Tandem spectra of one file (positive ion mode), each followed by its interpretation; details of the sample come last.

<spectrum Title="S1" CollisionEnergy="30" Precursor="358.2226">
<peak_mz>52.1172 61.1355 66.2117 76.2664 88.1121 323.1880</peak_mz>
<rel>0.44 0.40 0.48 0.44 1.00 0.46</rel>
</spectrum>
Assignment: Best ion formula, uncertain: C18H32NO6+. Another ion of the same compound would help confirm this. Much of the strong signal is not assigned to this ion. The spectrum may be mixed. Eluted at 8.6 min.

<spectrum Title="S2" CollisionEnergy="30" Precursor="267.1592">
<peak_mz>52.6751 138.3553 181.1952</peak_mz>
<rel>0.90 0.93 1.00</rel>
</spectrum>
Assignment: Best ion formula, uncertain: C15H23O4+. This scan alone may not settle the call. Much of the strong signal is not assigned to this ion. Eluted at 8.6 min.

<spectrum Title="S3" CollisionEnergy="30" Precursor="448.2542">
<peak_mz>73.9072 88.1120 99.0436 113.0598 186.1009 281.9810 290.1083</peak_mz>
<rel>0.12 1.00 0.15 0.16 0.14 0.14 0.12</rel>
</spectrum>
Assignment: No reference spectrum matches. Formula: undetermined. By mass alone: 113.0598 C6H9O2+, 99.0436 C5H7O2+, 88.1120 C5H14N+. The spectrum may be mixed. Eluted at 8.6 min.

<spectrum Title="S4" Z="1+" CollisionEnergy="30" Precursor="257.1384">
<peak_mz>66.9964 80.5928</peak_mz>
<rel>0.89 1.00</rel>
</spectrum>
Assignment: Best ion formula, uncertain: C13H21O5+. Another ion of the same compound would help confirm this. Eluted at 8.6 min.

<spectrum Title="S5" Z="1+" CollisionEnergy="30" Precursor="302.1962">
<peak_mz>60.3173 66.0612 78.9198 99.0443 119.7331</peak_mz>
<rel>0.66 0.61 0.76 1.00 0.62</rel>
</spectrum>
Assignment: Best ion formula, uncertain: C15H28NO5+. Much of the strong signal is not assigned to this ion. Eluted at 8.6 min.

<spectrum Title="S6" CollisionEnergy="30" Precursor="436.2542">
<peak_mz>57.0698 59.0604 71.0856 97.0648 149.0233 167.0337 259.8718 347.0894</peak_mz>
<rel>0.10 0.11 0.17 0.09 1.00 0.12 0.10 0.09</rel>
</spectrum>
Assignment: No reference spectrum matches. Formula: undetermined. By mass alone: 97.0648 C6H9O+, 71.0856 C5H11+, 59.0604 C2H7N2+, 57.0698 C4H9+. The spectrum may be mixed. Eluted at 8.6 min.

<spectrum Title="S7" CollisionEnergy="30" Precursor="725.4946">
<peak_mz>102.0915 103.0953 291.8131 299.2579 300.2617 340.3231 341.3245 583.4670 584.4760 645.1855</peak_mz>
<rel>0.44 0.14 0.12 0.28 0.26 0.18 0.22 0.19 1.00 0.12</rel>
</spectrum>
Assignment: The ion is C40H71NO8P+. What was isolated is the M+1 isotope of that ion. Eluted at 8.6 min.

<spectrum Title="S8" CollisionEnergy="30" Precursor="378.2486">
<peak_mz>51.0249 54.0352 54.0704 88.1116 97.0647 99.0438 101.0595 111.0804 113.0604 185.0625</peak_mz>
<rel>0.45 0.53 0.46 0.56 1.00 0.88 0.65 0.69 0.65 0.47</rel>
<annotation>"" "" "" "C5H14N+" "C6H9O+" "C5H7O2+" "C5H9O2+" "C7H11O+" "C6H9O2+" ""</annotation>
</spectrum>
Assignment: Best ion formula, uncertain: C18H36NO7+. (p = 0.77) The spectrum may be mixed. Eluted at 8.6 min.

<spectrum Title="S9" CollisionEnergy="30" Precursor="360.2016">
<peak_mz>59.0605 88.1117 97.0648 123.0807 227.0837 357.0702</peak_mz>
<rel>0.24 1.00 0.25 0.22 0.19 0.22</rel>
<annotation>"" "C5H14N+" "C6H9O+" "C8H11O+" "" ""</annotation>
</spectrum>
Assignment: Best ion formula, uncertain: C17H30NO7+. Another ion of the same compound would help confirm this. (p = 0.68) The spectrum may be mixed. Eluted at 8.7 min.

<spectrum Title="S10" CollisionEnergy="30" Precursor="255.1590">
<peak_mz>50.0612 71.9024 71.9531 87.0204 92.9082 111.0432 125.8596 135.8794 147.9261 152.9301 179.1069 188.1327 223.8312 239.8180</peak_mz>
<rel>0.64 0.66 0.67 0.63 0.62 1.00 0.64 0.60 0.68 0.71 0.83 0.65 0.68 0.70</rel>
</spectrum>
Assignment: Best ion formula, uncertain: C14H23O4+. Much of the strong signal is not assigned to this ion. The spectrum may be mixed. Eluted at 8.7 min.

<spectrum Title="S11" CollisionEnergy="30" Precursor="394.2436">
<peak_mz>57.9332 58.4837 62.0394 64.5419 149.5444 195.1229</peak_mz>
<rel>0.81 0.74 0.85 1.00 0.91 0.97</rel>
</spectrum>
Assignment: Best ion formula, uncertain: C18H36NO8+. Another ion of the same compound would help confirm this. Much of the strong signal is not assigned to this ion. The spectrum may be mixed. Eluted at 8.7 min.

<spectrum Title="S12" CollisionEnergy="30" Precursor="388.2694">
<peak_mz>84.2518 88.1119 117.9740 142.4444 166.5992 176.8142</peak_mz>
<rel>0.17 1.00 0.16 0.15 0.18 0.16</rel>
<annotation>"" "C5H14N+" "" "" "" ""</annotation>
</spectrum>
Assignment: Best ion formula, uncertain: C20H38NO6+. This scan alone may not settle the call. (p = 0.88). Eluted at 8.7 min.

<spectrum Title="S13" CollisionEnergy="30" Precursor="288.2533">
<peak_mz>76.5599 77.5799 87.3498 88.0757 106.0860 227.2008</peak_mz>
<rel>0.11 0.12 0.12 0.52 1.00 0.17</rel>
<annotation>"" "" "" "C4H10NO+" "C4H12NO2+ (loss of C12H22O)" "C14H27O2+ (loss of C2H7NO)"</annotation>
</spectrum>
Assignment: [M+H]+ of C16H33NO3: Lauryl diethanolamide, CCCCCCCCCCCC(=O)N(CCO)CCO, or an isomer much like it. Likely class: Fatty Acyls. (p = 0.99) The spectrum may be mixed. Eluted at 8.7 min.
Ranked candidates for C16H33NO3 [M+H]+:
- 16% Lauryl diethanolamide, CCCCCCCCCCCC(=O)N(CCO)CCO
- 84% other

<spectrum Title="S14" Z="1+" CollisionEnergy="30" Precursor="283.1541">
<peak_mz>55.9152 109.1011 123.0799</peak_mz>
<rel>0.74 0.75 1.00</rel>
<annotation>"" "C8H13+ (loss of C7H10O5)" "C8H11O+ (loss of C7H12O4)"</annotation>
</spectrum>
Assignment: Best ion formula, uncertain: C15H23O5+. (p = 0.86) The spectrum may be mixed. Eluted at 8.7 min.
Ranked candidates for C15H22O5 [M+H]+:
- 18% COC(=O)C(CCC1(C)C(=O)C=CCC1C)C(=O)OC
- 82% other

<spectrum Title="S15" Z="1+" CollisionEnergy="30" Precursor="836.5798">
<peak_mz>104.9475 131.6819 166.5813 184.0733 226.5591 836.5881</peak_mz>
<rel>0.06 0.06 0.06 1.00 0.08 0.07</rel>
<annotation>"" "" "" "C5H15NO4P+" "" "C47H83NO9P+ (precursor)"</annotation>
</spectrum>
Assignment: Best ion formula, uncertain: C47H83NO9P+. Eluted at 8.7 min.

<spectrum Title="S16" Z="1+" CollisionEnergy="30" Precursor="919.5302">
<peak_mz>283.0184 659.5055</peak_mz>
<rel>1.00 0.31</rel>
<annotation>"C6H13NaO9P+" "C35H72NaO9+"</annotation>
</spectrum>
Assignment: Tentatively the lipid PI 39:6 (C48H81O13P, [M+Na]+). (p = 0.65). Eluted at 8.7 min.

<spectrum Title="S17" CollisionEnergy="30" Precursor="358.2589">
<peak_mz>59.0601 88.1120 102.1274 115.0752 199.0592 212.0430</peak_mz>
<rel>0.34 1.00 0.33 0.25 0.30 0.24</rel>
<annotation>"" "C5H14N+" "C6H16N+" "C6H11O2+" "" ""</annotation>
</spectrum>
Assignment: Best ion formula, uncertain: C19H36NO5+. Another ion of the same compound would help confirm this. (p = 0.85) The spectrum may be mixed. Eluted at 8.7 min.

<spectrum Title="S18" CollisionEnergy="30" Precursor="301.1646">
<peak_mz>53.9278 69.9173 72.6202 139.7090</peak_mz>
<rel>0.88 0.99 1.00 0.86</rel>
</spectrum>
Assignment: Best ion formula, uncertain: C15H25O6+. Another ion of the same compound would help confirm this. Much of the strong signal is not assigned to this ion. Eluted at 8.7 min.

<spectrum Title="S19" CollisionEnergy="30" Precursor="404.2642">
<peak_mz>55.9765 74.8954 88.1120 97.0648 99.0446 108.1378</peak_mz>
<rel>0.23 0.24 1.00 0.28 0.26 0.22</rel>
<annotation>"" "" "C5H14N+" "C6H9O+" "C5H7O2+" ""</annotation>
</spectrum>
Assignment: Best ion formula, uncertain: C20H38NO7+. (p = 0.65). Eluted at 8.7 min.

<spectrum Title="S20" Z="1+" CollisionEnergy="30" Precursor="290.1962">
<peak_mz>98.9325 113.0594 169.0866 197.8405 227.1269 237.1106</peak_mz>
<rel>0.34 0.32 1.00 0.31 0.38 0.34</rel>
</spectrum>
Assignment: Best ion formula, uncertain: C14H28NO5+. This scan alone may not settle the call. Much of the strong signal is not assigned to this ion. The spectrum may be mixed. Eluted at 8.7 min.

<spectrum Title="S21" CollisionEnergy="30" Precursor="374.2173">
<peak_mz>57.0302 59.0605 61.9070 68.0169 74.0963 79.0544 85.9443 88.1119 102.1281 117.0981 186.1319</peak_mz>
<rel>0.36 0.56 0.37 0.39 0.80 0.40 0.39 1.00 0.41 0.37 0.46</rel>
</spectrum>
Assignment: Best ion formula, uncertain: C18H32NO7+. This scan alone may not settle the call. The spectrum may be mixed. Eluted at 8.7 min.

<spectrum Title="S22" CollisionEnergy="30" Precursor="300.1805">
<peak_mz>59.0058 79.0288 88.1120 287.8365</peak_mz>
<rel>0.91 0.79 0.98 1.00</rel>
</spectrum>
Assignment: The ion is C15H26NO5+. This scan alone may not settle the call. Much of the strong signal is not assigned to this ion. Eluted at 8.7 min.

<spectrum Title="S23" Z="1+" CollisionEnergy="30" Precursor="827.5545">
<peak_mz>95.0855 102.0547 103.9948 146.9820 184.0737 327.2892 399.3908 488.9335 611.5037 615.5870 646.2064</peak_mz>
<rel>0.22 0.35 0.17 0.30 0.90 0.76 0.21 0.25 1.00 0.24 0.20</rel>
<annotation>"C7H11+" "C4H8NO2+" "" "" "C5H15NO4P+" "C20H39O3+" "" "" "" "" ""</annotation>
</spectrum>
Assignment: Best ion formula, uncertain: C44H80N2O10P+. Another ion of the same compound would help confirm this. (p = 0.82). Eluted at 8.7 min.

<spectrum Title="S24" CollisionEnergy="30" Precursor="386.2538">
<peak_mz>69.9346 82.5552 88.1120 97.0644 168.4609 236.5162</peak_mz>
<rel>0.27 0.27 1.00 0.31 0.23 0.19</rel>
<annotation>"" "" "C5H14N+" "C6H9O+" "" ""</annotation>
</spectrum>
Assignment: Best ion formula, uncertain: C20H36NO6+. This scan alone may not settle the call. (p = 0.83) The spectrum may be mixed. Eluted at 8.7 min.

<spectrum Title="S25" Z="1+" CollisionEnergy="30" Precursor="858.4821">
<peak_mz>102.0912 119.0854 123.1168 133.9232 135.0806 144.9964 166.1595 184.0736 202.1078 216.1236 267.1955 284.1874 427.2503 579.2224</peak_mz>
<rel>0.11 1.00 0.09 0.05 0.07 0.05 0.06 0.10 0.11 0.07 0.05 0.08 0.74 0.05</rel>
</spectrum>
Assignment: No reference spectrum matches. Formula: undetermined. By mass alone: 135.0806 C9H11O+, 123.1168 C9H15+, 119.0854 C9H11+, 102.0912 C5H12NO+. Eluted at 8.7 min.

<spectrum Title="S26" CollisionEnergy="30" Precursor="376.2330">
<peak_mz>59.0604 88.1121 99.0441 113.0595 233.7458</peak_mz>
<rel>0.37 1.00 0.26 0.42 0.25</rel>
<annotation>"" "C5H14N+" "C5H7O2+" "C6H9O2+" ""</annotation>
</spectrum>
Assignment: Best ion formula, uncertain: C18H34NO7+. This scan alone may not settle the call. (p = 0.83). Eluted at 8.7 min.

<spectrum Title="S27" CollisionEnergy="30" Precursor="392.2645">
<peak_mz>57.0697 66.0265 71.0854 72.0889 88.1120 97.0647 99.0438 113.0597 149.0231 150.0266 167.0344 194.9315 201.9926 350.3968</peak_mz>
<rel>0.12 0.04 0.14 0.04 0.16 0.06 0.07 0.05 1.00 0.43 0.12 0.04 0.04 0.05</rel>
<annotation>"C4H9+" "" "C5H11+" "" "C5H14N+" "C6H9O+" "C5H7O2+" "C6H9O2+" "C8H5O3+" "" "C8H7O4+" "" "" ""</annotation>
</spectrum>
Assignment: Best ion formula, uncertain: C19H38NO7+. Another ion of the same compound would help confirm this. (p = 0.66) The spectrum may be mixed. Eluted at 8.7 min.

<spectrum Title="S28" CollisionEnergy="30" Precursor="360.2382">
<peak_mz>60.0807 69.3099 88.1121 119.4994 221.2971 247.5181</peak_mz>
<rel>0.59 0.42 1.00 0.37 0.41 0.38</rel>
<annotation>"C3H10N+" "" "C5H14N+" "" "" ""</annotation>
</spectrum>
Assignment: Best ion formula, uncertain: C18H34NO6+. (p = 0.66). Eluted at 8.7 min.

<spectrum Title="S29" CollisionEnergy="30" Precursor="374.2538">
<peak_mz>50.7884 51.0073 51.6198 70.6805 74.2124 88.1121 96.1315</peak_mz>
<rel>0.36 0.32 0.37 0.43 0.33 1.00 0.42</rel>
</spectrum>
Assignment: Best ion formula, uncertain: C19H36NO6+. This scan alone may not settle the call. Much of the strong signal is not assigned to this ion. The spectrum may be mixed. Eluted at 8.7 min.

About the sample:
Species: Caenorhabditis elegans
MS platform: Thermo Orbitrap ID-X Tribrid
Genotype: osm-8(dr170) mutant
Time: day 1 adult
Material: whole worms (day 1 adults)
Method: positive mode lipidomics, C18
Medium: NGM plates with OP50, 51 mM NaCl
Run details: sample source: C.Elegans tissue
Dataset: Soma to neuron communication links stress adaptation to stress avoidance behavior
